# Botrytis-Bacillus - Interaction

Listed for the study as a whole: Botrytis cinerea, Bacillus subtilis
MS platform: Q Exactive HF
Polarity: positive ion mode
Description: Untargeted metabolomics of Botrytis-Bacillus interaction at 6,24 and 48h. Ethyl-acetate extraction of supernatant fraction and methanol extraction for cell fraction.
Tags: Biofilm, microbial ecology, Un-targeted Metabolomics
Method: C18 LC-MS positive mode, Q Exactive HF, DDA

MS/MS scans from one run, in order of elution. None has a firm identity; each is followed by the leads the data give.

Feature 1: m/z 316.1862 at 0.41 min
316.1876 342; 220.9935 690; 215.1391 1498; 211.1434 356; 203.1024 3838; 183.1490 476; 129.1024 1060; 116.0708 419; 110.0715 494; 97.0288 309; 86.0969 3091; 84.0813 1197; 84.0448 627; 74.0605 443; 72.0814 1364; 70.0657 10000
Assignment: [M+H]+ of C14H25N3O5; a weak lead is Ile-Pro-Ser, CCC(C)C(N)C(=O)N1CCCC1C(=O)NC(CO)C(=O)O or something close to it. Class: Polypeptides.
Peak formulas, by exact mass: m/z 70.0657 C4H8N+; m/z 72.0814 C4H10N+; m/z 74.0605 C3H8NO+; m/z 84.0448 C4H6NO+; m/z 84.0813 C5H10N+; m/z 86.0969 C5H12N+; m/z 110.0715 C5H8N3+; m/z 116.0708 C5H10NO2+; m/z 129.1024 C6H13N2O+; m/z 183.1490 C10H19N2O+; m/z 203.1024 C8H15N2O4+; m/z 215.1391 C10H19N2O3+; m/z 316.1876 precursor

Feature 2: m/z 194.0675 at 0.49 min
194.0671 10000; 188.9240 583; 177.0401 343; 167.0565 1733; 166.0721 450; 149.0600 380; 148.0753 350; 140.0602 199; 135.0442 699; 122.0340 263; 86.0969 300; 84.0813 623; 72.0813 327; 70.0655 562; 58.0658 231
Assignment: Ion formula probably C7H8N5O2+. This spectrum alone may not be enough to confirm it.

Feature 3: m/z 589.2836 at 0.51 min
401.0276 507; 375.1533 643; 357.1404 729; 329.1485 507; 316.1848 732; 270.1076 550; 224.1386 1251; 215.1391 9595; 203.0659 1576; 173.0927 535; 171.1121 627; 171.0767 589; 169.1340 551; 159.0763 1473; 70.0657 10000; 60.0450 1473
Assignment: By mass alone: 173.0927 C7H13N2O3+, 171.0767 C7H11N2O3+, 169.1340 C9H17N2O+, 159.0763 C6H11N2O3+, 70.0657 C4H8N+, 60.0450 C2H6NO+. Commonly read as 70.0657 (proline immonium), though other structures fit. Formula: undetermined. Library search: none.
